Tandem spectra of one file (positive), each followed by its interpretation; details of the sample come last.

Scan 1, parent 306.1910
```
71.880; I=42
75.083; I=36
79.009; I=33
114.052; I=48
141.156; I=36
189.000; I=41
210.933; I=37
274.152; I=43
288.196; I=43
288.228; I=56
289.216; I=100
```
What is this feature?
Best ion formula, uncertain: C14H28NO6+. This ion alone may not settle the call. tR 1000 s.

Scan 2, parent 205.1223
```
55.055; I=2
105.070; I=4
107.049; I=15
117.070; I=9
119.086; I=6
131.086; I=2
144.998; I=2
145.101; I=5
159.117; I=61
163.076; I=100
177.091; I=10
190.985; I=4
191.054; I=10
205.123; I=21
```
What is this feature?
Likely 2-Hydroxyibuprofen, CC(C(=O)O)c1ccc(CC(C)(C)O)cc1 (C13H18O3, [M+H-H2O]+). Class: Phenylpropanoic acids. Estimated probability 0.83. tR 946 s.
Assigned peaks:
  107.049 C7H7O+ loss of C6H10O
  117.070 C9H9+ loss of C4H8O2
  119.086 C9H11+ loss of C4H6O2
  145.101 C11H13+ loss of C2H4O2
  159.117 C12H15+ loss of CH2O2
  163.076 C10H11O2+ loss of C3H6
  177.091 C11H13O2+ loss of C2H4
  205.123 C13H17O2+ precursor
Structure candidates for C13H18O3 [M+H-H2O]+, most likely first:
  2-Hydroxyibuprofen, CC(C(=O)O)c1ccc(CC(C)(C)O)cc1 0.83
  1-Hydroxyibuprofen, CC(C(=O)O)c1ccc(C(O)C(C)C)cc1 0.03
  other 0.14

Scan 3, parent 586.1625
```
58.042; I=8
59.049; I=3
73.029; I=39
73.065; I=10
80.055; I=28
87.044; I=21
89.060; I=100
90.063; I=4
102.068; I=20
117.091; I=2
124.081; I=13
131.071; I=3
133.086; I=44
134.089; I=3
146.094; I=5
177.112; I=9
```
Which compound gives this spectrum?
By mass alone: 133.086 C6H13O3+, 89.060 C4H9O2+, 87.044 C4H7O2+, 73.065 C4H9O+, 73.029 C3H5O2+. Commonly read as 133.086 (polyethylene glycol unit), 89.060 (polyethylene glycol unit), though other structures fit. Tentative formulas, best first: C21H32NO18+, score 0.49. tR 965 s.

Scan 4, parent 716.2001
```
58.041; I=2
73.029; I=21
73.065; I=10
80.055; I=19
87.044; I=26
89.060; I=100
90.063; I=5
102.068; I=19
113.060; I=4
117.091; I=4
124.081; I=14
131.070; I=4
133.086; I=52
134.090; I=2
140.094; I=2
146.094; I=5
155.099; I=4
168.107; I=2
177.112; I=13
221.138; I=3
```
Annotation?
By mass alone: 133.086 C6H13O3+, 89.060 C4H9O2+, 87.044 C4H7O2+, 73.065 C4H9O+, 73.029 C3H5O2+. Commonly read as 133.086 (polyethylene glycol unit), 89.060 (polyethylene glycol unit), though other structures fit. tR 962 s.

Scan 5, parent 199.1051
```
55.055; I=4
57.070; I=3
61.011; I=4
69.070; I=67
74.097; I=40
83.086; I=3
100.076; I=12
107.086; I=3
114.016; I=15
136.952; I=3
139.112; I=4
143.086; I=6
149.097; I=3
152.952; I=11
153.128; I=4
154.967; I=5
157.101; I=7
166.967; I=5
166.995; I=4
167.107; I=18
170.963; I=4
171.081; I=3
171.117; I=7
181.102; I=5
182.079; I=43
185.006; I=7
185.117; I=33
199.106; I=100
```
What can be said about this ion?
Mass differences fit NH3 to 182.079. By mass alone: 100.076 C5H10NO+, 74.097 C4H12N+, 69.070 C5H9+, 55.055 C4H7+. Tentative formulas, best first: C7H16N2NaO3+, score 0.17. tR 948 s.

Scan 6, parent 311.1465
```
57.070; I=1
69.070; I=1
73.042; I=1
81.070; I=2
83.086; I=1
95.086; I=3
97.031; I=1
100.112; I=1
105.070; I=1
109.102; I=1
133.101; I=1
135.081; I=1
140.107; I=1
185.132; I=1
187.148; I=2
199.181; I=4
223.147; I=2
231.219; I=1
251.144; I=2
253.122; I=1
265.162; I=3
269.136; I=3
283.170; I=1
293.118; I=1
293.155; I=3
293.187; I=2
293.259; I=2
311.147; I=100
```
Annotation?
Best ion formula, uncertain: C14H24NaO6+. This spectrum alone may not be enough to confirm it. tR 986 s.

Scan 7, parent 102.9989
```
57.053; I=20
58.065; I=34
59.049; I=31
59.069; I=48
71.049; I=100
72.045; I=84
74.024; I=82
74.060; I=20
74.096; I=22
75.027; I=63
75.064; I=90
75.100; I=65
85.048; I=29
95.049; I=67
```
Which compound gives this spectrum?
No confident match or formula. tR 948 s.

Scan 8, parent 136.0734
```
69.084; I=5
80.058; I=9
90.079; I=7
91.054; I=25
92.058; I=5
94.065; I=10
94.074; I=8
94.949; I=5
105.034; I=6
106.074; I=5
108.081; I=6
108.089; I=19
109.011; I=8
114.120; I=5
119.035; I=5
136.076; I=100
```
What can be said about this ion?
By mass alone: 94.065 C6H8N+. tR 993 s.

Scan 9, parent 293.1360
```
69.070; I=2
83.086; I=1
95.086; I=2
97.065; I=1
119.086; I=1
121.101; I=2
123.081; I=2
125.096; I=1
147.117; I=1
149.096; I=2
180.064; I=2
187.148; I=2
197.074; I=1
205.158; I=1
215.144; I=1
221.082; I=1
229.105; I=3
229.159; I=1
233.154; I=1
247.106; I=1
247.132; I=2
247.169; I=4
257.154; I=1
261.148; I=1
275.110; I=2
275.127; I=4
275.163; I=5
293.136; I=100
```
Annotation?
Best ion formula, uncertain: C14H22NaO5+. Estimated probability 0.56. tR 953 s.
Assigned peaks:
  69.070 C5H9+
  83.086 C6H11+
  95.086 C7H11+
  97.065 C6H9O+
  119.086 C9H11+
  121.101 C9H13+
  123.081 C8H11O+
  125.096 C8H13O+
  147.117 C11H15+
  149.096 C10H13O+
  229.105 C9H18NaO5+ loss of C5H4
  247.132 C13H20NaO3+ loss of CH2O2
  275.127 C14H20NaO4+ loss of H2O
  293.136 C14H22NaO5+ precursor

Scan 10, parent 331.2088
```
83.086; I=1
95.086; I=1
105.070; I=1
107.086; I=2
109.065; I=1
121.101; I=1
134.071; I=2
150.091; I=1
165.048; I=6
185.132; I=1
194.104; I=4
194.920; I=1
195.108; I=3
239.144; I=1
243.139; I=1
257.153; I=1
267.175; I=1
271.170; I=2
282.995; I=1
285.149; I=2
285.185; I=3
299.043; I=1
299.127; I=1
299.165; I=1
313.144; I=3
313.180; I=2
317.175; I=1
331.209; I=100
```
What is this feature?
By mass alone: 134.071 C7H8N3+, 121.101 C9H13+, 109.065 C7H9O+, 107.086 C8H11+, 105.070 C8H9+, 95.086 C7H11+, 83.086 C6H11+. tR 966 s.

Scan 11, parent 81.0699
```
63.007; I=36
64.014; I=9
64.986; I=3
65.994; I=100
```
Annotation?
Best ion formula, uncertain: C6H9+. May be an in-source fragment. tR 983 s.

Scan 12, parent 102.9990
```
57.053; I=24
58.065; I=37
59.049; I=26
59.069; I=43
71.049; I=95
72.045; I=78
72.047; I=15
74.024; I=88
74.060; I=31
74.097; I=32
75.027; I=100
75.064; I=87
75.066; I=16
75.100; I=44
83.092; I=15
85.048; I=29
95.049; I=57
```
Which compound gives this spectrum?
Unknown. tR 995 s.

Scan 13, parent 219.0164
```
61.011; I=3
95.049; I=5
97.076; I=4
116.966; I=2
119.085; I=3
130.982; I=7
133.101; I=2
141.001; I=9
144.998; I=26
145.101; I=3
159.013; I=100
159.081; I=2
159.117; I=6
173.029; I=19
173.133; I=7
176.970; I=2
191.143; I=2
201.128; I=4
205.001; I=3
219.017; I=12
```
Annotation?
No confident match or formula. tR 977 s.

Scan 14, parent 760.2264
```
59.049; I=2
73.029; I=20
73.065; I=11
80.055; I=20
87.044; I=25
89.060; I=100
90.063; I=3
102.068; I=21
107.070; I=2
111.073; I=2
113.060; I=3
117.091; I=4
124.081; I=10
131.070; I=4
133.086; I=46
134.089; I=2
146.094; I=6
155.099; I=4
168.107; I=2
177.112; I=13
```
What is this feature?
By mass alone: 133.086 C6H13O3+, 89.060 C4H9O2+, 87.044 C4H7O2+, 73.065 C4H9O+, 73.029 C3H5O2+. Commonly read as 133.086 (polyethylene glycol unit), 89.060 (polyethylene glycol unit), though other structures fit. tR 969 s.

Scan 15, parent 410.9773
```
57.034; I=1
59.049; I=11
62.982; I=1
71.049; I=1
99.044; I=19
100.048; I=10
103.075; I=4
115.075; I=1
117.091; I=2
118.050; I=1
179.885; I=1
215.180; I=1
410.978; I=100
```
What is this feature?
By mass alone: 117.091 C6H13O2+, 103.075 C5H11O2+, 99.044 C5H7O2+, 71.049 C4H7O+, 59.049 C3H7O+. tR 969 s.

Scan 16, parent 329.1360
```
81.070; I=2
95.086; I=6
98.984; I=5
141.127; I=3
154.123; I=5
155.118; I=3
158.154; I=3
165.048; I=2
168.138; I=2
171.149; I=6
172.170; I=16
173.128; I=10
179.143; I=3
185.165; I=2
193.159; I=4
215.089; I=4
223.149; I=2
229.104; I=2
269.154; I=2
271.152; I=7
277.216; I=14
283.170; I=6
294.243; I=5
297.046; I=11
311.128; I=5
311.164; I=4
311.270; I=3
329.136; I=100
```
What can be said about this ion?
Ion formula C17H22NaO5+; adduct and structure open. This ion alone may not settle the call. tR 954 s.

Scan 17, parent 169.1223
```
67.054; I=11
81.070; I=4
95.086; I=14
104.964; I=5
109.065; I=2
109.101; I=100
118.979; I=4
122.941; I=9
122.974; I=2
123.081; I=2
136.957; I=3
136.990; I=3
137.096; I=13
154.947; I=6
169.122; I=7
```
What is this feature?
C10H17O2+; most likely C10H16O2 as [M+H]+. No structure assigned. Estimated probability 0.80. tR 1000 s.
Assigned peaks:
  67.054 C5H7+
  81.070 C6H9+ loss of C4H8O2
  95.086 C7H11+ loss of C3H6O2
  109.101 C8H13+ loss of C2H4O2
  137.096 C9H13O+ loss of CH4O
  169.122 C10H17O2+ precursor

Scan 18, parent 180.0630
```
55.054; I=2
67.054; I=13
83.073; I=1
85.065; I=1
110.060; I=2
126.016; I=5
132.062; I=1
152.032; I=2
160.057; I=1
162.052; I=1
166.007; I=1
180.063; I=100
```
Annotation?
Best ion formula, uncertain: C7H9F3NO+. May be an in-source fragment. Estimated probability 0.54. tR 994 s.
Assigned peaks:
  55.054 C4H7+
  67.054 C5H7+
  85.065 C5H9O+ loss of C2F3N
  110.060 C6H8NO+ loss of CHF3
  126.016 C3H3F3NO+ loss of C4H6
  132.062 C6H8F2N+ loss of CHFO
  152.032 C5H5F3NO+ loss of C2H4
  162.052 C7H7F3N+ loss of H2O
  180.063 C7H9F3NO+ precursor

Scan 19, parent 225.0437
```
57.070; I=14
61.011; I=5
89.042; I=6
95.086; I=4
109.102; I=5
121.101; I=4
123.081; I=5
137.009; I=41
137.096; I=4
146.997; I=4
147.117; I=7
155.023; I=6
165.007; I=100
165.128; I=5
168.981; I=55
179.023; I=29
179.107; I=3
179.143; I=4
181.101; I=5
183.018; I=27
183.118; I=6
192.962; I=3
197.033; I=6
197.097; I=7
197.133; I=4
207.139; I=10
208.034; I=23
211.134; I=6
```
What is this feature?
Mass differences fit C4H8 to 168.981. By mass alone: 57.070 C4H9+. tR 967 s.

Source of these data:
MS platform: Q Exactive HF
Preparation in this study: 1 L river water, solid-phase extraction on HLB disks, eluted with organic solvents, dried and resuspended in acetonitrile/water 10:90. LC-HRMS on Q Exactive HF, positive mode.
Method: LC-HRMS Q Exactive HF, positive mode
Material: river surface water
Extract: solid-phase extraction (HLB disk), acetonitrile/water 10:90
Setting: river, Luxembourg monitoring
Dataset: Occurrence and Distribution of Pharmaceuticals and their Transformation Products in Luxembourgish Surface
